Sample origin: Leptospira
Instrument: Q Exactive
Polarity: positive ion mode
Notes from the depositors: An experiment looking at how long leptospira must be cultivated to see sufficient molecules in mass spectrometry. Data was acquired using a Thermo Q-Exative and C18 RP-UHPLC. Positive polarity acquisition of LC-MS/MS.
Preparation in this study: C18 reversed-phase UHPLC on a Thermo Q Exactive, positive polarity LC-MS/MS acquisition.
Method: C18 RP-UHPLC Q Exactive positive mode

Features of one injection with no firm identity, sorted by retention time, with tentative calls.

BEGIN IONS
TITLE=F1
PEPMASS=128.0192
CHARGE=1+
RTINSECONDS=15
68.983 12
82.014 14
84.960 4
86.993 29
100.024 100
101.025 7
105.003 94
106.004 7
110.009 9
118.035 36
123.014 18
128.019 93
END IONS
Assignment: Reads as magnesium adduct ion (MgC3H6NO3+).

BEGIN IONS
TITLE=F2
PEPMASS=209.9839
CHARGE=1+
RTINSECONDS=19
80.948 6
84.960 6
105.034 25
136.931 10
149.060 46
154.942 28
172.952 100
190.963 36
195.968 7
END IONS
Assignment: Reads as inorganic or metal-containing ion.

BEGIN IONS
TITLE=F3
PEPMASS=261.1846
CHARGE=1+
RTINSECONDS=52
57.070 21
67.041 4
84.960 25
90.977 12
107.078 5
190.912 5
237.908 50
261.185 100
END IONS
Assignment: Ion formula probably C17H25O2+. The call may need more than this one scan.

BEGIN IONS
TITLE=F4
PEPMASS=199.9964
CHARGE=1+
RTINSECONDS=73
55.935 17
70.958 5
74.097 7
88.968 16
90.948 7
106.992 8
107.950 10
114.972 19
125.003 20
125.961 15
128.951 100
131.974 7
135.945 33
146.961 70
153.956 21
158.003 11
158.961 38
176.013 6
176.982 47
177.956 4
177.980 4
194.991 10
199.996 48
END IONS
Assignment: Reads as inorganic or metal-containing ion.

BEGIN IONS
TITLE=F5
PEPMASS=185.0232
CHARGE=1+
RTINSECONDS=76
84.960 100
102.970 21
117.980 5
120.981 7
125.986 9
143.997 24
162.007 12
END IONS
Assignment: Reads as calcium adduct ion (CaC5H9N2O3+).

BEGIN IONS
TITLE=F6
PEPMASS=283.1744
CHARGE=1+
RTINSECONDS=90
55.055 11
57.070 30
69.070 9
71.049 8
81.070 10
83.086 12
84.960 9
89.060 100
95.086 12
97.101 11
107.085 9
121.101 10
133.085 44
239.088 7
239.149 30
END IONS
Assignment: [M+H]+ of C12H26O7; probably Hexaethylene glycol, OCCOCCOCCOCCOCCOCCO or a near isomer.
Ranked candidates for C12H26O7 [M+H]+: Hexaethylene glycol, OCCOCCOCCOCCOCCOCCO 47%; not listed 53%
Peaks: 55.055: C4H7+; 57.070: C4H9+; 69.070: C5H9+; 71.049: C4H7O+; 81.070: C6H9+; 83.086: C6H11+; 89.060: C4H9O2+; 95.086: C7H11+; 97.101: C7H13+; 107.085: C8H11+; 121.101: C9H13+; 133.085: C6H13O3+; 239.149: C10H23O6+

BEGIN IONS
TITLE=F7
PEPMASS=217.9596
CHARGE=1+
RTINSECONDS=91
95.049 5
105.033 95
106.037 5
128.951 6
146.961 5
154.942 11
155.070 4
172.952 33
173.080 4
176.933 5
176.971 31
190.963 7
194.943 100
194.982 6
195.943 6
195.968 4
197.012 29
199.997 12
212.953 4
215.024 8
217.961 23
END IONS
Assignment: Reads as inorganic or metal-containing ion.

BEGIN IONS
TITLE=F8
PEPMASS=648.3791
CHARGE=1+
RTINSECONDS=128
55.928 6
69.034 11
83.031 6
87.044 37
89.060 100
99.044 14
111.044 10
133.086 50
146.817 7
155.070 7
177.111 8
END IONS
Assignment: Likely formula C28H54O15 ([M+NH4]+, ion C28H58NO15+).
Ranked candidates for C28H54O15 [M+NH4]+: O=C(O)CCCCC(=O)OCCOCCOCCOCCOCCOCCOCCOCCOCCOCCOCCO 20%; OCCOCCOCCOCCOCCOCCOC1COC2C(OCCOCCOCCOCCOCCO)COC12 (in silico) 5%; not listed 75%
Peaks: 69.034: C4H5O+; 87.044: C4H7O2+; 89.060: C4H9O2+; 99.044: C5H7O2+; 111.044: C6H7O2+; 133.086: C6H13O3+; 155.070: C8H11O3+; 177.111: C8H17O4+

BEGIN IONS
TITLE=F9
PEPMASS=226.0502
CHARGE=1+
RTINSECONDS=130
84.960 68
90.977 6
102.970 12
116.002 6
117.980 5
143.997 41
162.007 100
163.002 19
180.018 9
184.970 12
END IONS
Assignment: Reads as calcium adduct ion (CaC7H12N3O3+).

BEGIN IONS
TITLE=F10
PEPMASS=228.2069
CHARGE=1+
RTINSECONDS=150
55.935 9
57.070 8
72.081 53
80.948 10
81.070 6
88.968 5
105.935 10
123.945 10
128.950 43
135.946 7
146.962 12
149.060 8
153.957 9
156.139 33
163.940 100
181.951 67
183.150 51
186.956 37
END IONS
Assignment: Ion formula probably C12H26N3O+. The call may need more than this one scan.

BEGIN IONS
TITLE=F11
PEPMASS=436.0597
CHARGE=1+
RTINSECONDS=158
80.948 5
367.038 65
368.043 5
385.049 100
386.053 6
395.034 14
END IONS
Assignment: Formula candidates: C21H14N3O6S+ (87% of fragment height). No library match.

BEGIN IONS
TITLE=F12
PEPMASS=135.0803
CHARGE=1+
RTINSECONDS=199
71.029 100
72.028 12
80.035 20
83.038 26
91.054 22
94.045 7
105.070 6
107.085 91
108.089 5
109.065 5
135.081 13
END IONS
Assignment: Likely formula C9H10O ([M+H]+, ion C9H11O+).

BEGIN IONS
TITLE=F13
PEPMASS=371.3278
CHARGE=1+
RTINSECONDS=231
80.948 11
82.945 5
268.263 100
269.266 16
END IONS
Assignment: Ion formula probably C21H43N2O3+.
Peaks: 268.263: C17H34NO+

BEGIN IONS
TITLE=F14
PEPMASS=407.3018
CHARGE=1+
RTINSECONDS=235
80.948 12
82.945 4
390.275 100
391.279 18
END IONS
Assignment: Ion formula probably C22H39N4O3+.
Peaks: 390.275: C22H36N3O3+

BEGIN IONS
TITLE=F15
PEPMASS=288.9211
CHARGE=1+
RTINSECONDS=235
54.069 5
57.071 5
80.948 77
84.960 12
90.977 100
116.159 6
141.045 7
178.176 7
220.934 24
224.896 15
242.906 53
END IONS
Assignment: Reads as inorganic or metal-containing ion.

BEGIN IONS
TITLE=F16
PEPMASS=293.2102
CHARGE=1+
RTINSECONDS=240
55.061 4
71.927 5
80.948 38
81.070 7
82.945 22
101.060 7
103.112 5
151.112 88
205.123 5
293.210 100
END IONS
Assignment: Ion formula probably C18H29O3+. A better scan would help confirm this.
Ranked candidates for C18H28O3 [M+H]+: CCCCCc1ccc(C=CCCCCCCC(=O)O)o1 (in silico) 10%; not listed 90%
Peaks: 81.070: C6H9+; 101.060: C5H9O2+; 103.112: C6H15O+; 151.112: C10H15O+; 205.123: C13H17O2+; 293.210: precursor
